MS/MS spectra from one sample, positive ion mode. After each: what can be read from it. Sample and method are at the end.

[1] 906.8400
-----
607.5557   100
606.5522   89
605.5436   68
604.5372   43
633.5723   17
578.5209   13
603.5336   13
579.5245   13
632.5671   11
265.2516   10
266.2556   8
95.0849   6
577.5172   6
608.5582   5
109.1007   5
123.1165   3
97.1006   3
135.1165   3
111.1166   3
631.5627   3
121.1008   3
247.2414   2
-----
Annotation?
Ion formula probably C57H110NO6+. The selected precursor is its M+2 isotope peak. tR 28.7 min.

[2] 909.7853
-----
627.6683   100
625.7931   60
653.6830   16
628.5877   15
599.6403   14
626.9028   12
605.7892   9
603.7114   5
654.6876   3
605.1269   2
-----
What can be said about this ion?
Ion formula C57H106NaO6+; adduct and structure open. This scan alone may not settle the call. tR 28.7 min.

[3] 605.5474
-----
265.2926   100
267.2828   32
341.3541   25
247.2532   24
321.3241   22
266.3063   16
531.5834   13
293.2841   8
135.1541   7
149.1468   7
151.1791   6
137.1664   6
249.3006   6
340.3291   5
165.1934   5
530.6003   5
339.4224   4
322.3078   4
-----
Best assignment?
Ion formula probably C39H73O4+. This scan alone may not settle the call. tR 28.7 min.

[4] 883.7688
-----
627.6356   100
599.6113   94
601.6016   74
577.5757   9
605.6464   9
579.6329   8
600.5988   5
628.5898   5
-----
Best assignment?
Ion formula C55H104NaO6+; adduct and structure open. This scan alone may not settle the call. tR 28.7 min.

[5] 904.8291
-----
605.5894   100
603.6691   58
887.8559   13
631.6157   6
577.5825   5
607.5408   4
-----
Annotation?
Ion formula C57H110NO6+; adduct and structure open. This scan alone may not settle the call. tR 28.8 min.

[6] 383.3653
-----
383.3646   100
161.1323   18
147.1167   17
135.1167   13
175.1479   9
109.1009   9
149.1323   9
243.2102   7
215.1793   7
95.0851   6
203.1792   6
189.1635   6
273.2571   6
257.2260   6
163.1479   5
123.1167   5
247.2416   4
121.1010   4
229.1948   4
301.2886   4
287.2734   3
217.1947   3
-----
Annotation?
Ion formula C28H47+; adduct and structure open. Class: Steroids and steroid derivatives. tR 28.8 min.
Peak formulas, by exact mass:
383.3646 C28H47+ precursor
301.2886 C22H37+
287.2734 C21H35+
273.2571 C20H33+
257.2260 C19H29+
247.2416 C18H31+
243.2102 C18H27+
229.1948 C17H25+
217.1947 C16H25+
215.1793 C16H23+
203.1792 C15H23+
189.1635 C14H21+
175.1479 C13H19+
163.1479 C12H19+
161.1323 C12H17+
149.1323 C11H17+
147.1167 C11H15+
135.1167 C10H15+
123.1167 C9H15+
121.1010 C9H13+
109.1009 C8H13+
95.0851 C7H11+
Candidates, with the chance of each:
0.30 Campesterol, CC(C)C(C)CCC(C)C1CCC2C3CC=C4CC(O)CCC4(C)C3CCC12C as [M+H-H2O]+
0.04 6alpha-hydroxycampestanol, CC(C)C(C)CCC(C)C1CCC2C3CC(O)C4CC(O)CCC4(C)C3CCC12C as [M+H-2H2O]+
0.66 other

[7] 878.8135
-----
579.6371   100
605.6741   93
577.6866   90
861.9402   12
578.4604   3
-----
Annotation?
Ion formula probably C55H108NO6+. tR 28.9 min.

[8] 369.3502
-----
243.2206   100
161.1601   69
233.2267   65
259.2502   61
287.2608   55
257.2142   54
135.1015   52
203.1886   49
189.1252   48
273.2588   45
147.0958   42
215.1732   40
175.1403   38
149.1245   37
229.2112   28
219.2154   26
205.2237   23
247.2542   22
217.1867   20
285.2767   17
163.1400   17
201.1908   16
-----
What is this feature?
Ion formula probably C27H45+. This scan alone may not settle the call. Some main peaks are unassigned, so the spectrum may be mixed. tR 28.9 min.

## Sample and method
MS platform: LTQ Velos ETD
Preparation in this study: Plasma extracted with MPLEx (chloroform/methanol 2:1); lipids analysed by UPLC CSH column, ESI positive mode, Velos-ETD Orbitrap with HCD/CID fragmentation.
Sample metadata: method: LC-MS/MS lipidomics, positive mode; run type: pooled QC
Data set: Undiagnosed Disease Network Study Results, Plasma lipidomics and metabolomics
